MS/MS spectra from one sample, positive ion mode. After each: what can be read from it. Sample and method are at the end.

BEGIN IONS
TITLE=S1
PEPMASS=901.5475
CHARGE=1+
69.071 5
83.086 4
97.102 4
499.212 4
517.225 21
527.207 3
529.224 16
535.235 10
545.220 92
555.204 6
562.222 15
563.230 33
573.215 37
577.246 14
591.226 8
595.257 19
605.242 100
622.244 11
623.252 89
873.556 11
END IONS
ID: Ion formula probably C55H73N4O7+. Estimated probability 0.64. Observed at 836 s.
Chance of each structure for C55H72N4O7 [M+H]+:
  C=Cc1c(C)c2cc3nc(c4c5[nH]c(cc6nc(cc1[nH]2)C(C=O)=C6CC)c(C)c5C(=O)C4(O)C(=O)OC)C(CCC(=O)OCC=C(C)CCCC(C)CCCC(C)CCCC(C)C)C3C (0.43)
  something else (0.57)

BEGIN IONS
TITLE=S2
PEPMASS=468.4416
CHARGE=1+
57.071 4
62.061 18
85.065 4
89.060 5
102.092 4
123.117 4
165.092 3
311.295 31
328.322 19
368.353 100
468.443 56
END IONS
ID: Main product ions: 368.353 C23H46NO2+, 311.295 C20H39O2+. Likely CCCCCCCCCCCCCCCCCC(=O)OCCN1C(C)(C)CC(O)CC1(C)C or a close isomer (C29H57NO3, [M+H]+). Estimated probability 0.70. Observed at 836 s.
Chance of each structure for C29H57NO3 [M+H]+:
  CCCCCCCCCCCCCCCCCC(=O)OCCN1C(C)(C)CC(O)CC1(C)C (0.70)
  something else (0.30)

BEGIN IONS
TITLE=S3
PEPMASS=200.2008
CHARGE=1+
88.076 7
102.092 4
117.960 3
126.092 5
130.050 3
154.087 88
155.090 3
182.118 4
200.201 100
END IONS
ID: The ion is C12H26NO+. Observed at 836 s.

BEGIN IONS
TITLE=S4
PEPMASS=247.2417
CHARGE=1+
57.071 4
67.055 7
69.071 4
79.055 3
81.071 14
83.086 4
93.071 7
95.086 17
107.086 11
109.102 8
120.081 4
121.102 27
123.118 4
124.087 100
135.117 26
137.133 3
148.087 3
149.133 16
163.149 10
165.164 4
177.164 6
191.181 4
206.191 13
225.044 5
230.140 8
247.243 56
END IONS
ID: The ion is C18H31+. Estimated probability 1.00. Observed at 837 s.
Chance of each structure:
  octadeca-7,9,12-trien-6-ol, CCCCCC=CCC=CC=CC(O)CCCCC as [M+H-H2O]+ (0.16)
  octadeca-9,12,15-trien-8-ol, CCC=CCC=CCC=CC(O)CCCCCCC as [M+H-H2O]+ (0.08)
  octadeca-3,6,9,12-tetraene, CCC=CCC=CCC=CCC=CCCCCC as [M+H]+ (0.06)
  something else (0.70)

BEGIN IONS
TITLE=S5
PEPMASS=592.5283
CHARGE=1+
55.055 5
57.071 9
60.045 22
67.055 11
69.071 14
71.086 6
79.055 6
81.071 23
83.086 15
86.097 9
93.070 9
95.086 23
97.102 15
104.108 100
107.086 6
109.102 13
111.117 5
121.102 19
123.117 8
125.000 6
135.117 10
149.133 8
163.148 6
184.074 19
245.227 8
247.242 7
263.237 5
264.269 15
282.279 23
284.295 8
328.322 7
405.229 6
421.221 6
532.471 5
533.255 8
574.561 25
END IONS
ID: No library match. Candidate ion formulas, none certain: C37H70NO4+, score 0.62. Low-mass fragments fit 121.102 C9H13+, 104.108 C5H14NO+, 97.102 C7H13+, 95.086 C7H11+, 83.086 C6H11+, 81.071 C6H9+, 69.071 C5H9+, 60.045 C2H6NO+. Commonly read as 104.108 (choline), though other structures fit. Observed at 837 s.

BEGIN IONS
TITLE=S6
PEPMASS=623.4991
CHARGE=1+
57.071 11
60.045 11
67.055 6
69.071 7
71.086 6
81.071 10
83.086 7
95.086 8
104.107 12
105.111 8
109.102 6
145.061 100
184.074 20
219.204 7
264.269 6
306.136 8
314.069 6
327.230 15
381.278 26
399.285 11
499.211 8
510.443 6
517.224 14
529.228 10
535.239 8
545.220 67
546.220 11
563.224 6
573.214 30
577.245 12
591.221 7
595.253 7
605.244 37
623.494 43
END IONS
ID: Ion formula probably C36H67N2O6+. Another ion of the same compound would help confirm this. Estimated probability 0.83. Observed at 837 s.

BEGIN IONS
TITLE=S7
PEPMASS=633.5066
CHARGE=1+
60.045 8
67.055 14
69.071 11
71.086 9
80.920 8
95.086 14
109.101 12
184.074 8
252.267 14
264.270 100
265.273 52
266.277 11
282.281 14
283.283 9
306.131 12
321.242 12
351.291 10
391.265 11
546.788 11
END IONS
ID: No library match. Formula: undetermined. Low-mass fragments fit 109.101 C8H13+, 95.086 C7H11+, 71.086 C5H11+, 69.071 C5H9+. Observed at 837 s.

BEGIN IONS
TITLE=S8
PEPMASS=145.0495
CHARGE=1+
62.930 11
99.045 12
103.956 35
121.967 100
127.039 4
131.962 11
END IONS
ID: Main product ions: 127.039 C6H7O3+, 99.045 C5H7O2+. The ion is C6H9O4+. Much of the strong signal is not assigned to this ion. Observed at 838 s.

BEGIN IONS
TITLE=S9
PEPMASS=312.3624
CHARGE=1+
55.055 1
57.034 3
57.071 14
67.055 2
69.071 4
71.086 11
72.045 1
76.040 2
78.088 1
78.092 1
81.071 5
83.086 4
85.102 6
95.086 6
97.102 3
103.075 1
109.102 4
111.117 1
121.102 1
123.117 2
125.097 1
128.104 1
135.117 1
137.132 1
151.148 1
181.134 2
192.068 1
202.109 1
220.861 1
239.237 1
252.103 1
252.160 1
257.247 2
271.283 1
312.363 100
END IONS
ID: Ion formula probably C21H46N+. Estimated probability 0.76. Observed at 838 s.

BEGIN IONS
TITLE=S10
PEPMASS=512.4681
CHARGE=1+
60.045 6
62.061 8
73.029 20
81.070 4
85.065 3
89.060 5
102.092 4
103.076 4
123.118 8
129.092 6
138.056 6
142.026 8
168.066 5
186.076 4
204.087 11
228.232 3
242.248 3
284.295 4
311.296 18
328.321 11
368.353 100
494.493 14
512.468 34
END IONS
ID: Ion formula probably C31H62NO4+. Estimated probability 0.53. Observed at 838 s.

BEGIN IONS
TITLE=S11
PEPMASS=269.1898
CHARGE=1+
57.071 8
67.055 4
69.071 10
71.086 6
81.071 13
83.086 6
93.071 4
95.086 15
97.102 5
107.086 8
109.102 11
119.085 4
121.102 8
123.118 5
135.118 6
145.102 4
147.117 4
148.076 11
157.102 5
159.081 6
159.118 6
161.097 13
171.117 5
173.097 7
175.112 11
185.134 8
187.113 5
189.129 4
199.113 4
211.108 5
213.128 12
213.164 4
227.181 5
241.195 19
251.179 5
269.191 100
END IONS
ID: The ion is C19H25O+. Estimated probability 1.00. Observed at 838 s.

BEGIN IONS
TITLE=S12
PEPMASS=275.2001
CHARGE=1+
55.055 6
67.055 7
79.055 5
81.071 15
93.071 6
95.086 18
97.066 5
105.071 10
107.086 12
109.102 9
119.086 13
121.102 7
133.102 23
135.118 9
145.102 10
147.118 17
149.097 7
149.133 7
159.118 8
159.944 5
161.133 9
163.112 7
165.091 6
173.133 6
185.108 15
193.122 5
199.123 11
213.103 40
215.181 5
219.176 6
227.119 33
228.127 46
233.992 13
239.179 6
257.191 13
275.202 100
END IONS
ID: Ion formula probably C18H27O2+. Estimated probability 0.84. Observed at 838 s.

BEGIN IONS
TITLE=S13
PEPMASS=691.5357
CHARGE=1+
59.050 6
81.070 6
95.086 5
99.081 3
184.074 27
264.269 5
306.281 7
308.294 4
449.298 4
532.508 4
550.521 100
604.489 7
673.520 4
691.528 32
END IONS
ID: Main product ions: 550.521 C35H68NO3+, 184.074 C5H15NO4P+. Ion formula probably C37H76N2O7P+. Estimated probability 0.73. Observed at 838 s.

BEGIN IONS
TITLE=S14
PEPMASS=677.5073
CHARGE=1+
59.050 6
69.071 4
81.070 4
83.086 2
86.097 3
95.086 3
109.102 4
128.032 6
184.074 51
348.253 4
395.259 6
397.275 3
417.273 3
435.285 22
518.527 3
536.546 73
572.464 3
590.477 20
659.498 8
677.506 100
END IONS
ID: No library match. Formula: undetermined. Precursor loses H2O to 659.498. Low-mass fragments fit 109.102 C8H13+, 59.050 C3H7O+. Observed at 839 s.

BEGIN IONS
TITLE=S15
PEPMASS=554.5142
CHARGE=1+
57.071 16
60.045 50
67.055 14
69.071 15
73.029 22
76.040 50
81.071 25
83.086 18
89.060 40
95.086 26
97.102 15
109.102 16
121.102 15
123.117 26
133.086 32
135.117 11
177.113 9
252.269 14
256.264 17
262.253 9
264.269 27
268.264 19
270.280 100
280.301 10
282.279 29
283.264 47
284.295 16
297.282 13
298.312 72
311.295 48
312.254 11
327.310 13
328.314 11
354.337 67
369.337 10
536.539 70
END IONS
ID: Assigned ions: 298.312 C19H40NO+, 270.280 C17H36NO+. Ion formula probably C34H68NO4+. Estimated probability 0.70. Observed at 840 s.

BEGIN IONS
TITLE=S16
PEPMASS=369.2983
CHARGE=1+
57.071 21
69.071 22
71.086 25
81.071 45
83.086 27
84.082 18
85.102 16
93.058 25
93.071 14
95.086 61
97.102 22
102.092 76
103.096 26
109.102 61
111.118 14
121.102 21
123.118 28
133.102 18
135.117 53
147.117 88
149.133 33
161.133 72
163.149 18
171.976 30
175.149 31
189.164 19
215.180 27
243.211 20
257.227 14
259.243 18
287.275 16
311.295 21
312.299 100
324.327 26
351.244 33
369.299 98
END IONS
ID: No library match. Formula: undetermined. Low-mass fragments fit 161.133 C12H17+, 149.133 C11H17+, 147.117 C11H15+, 135.117 C10H15+, 109.102 C8H13+, 102.092 C5H12NO+, 95.086 C7H11+, 81.071 C6H9+. Observed at 840 s.

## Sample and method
Source given for the study: cereal vinegar sediment (food)
Acquired on: Q Exactive HF-X
Study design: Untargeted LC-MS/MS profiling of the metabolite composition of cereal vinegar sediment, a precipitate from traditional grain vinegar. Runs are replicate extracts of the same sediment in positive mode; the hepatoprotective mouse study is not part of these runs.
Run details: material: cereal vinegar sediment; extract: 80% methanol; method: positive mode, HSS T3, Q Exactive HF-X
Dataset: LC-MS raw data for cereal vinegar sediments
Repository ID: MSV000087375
